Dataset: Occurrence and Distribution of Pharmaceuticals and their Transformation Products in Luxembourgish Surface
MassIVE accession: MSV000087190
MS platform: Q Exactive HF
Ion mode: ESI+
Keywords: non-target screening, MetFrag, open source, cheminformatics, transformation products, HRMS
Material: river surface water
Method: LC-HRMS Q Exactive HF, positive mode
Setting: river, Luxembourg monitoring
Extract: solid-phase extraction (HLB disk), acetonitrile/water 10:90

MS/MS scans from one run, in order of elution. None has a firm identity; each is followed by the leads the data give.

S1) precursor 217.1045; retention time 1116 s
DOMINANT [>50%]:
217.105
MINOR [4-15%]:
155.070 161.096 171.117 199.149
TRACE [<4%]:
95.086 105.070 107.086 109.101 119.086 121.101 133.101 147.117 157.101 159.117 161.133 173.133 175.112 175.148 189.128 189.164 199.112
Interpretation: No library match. No formula scored well. Small ions: 171.117 C13H15+, 157.101 C12H13+, 133.101 C10H13+.

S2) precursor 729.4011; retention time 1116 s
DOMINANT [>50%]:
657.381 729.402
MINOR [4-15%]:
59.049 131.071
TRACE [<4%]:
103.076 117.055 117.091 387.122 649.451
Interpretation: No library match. Formula candidates: C44H57O9+, score 0.42; C32H61N2O16+, score 0.22. Small ions: 131.071 C6H11O3+, 59.049 C3H7O+.

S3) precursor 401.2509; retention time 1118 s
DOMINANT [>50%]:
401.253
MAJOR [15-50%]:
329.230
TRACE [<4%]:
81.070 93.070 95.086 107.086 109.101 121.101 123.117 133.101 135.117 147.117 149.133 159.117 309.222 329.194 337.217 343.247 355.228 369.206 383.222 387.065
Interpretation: Best ion formula, uncertain: C19H38NaO7+. Another ion of the same compound would help confirm this. (p = 0.61)

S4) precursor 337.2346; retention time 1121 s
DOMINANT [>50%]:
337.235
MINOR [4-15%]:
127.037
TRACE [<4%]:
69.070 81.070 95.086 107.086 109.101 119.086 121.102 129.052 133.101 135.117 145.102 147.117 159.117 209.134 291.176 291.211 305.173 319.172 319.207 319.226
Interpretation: Ion C18H34NaO4+, likely [M+Na]+ of C18H34O4; structure open. (p = 0.75)

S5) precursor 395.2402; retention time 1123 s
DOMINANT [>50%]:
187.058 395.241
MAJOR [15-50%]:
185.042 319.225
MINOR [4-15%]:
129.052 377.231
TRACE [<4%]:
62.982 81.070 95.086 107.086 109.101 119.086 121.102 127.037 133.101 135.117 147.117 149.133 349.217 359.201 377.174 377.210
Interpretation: Best ion formula, uncertain: C20H36NaO6+. (p = 0.66)

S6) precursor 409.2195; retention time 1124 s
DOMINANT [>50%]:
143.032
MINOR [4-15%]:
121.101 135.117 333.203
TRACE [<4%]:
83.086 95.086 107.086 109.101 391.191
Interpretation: Ion C20H34NaO7+, likely [M+Na]+ of C20H34O7; structure open. (p = 0.82)

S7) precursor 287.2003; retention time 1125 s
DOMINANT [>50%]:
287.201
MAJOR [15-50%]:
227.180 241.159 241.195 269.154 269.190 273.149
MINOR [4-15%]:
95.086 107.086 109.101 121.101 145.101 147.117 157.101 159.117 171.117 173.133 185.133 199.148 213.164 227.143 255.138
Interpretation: Composition C19H27O2+; not identified further. Possibly formed in the source. (p = 0.99)

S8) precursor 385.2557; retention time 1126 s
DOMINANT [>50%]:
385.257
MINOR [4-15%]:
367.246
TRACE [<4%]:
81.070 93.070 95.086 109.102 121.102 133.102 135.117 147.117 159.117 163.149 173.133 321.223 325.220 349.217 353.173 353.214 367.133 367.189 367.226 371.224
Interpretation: Ion C19H38NaO6+, likely [M+Na]+ of C19H38O6; structure open. (p = 0.78)

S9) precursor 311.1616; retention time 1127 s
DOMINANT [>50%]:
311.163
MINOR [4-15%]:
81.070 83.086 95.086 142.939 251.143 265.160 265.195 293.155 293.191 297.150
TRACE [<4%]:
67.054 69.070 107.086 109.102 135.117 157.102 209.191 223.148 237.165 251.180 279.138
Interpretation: Composition C18H24NaO3+; not identified further. Another ion of the same compound would help confirm this. (p = 0.97)

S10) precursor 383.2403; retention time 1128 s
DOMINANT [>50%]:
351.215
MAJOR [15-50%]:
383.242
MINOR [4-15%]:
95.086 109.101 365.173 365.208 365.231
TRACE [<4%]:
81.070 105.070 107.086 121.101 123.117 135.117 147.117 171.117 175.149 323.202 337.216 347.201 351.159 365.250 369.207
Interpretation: Ion C19H36NaO6+, likely [M+Na]+ of C19H36O6; structure open. Likely class: Fatty Acyls. (p = 0.81)

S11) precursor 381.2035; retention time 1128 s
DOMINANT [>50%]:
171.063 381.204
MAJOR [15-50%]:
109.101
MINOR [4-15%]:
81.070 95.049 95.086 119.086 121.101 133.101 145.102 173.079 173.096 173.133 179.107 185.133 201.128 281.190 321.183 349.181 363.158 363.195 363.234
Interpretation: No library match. Formula candidates: C22H30NaO4+, score 0.17. Mass differences fit C2H4O2 to 321.183. Small ions: 119.086 C9H11+, 109.101 C8H13+, 95.049 C6H7O+.

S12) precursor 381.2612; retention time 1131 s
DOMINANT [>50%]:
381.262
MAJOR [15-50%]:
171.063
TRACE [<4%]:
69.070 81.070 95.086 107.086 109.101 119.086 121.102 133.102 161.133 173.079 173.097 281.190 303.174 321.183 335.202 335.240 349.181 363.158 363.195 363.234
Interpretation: Best ion formula, uncertain: C20H38NaO5+. Another ion of the same compound would help confirm this. (p = 0.59)

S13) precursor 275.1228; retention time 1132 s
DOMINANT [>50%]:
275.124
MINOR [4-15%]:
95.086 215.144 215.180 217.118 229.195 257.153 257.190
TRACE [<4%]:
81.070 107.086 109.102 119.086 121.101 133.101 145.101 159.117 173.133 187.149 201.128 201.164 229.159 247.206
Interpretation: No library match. No formula scored well. Small ions: 159.117 C12H15+, 109.102 C8H13+, 95.086 C7H11+.

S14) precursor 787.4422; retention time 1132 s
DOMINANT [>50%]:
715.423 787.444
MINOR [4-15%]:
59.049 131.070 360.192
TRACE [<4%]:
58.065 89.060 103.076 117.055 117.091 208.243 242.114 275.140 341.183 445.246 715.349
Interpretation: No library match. No formula scored well. Small ions: 131.070 C6H11O3+, 59.049 C3H7O+, 58.065 C3H8N+.

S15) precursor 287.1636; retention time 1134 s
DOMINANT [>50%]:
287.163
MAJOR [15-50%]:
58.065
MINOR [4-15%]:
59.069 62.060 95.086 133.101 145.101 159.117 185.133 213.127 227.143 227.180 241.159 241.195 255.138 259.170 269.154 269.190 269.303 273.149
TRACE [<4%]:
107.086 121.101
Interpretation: Best ion formula, uncertain: C18H23O3+. This scan alone may not settle the call. (p = 0.76)
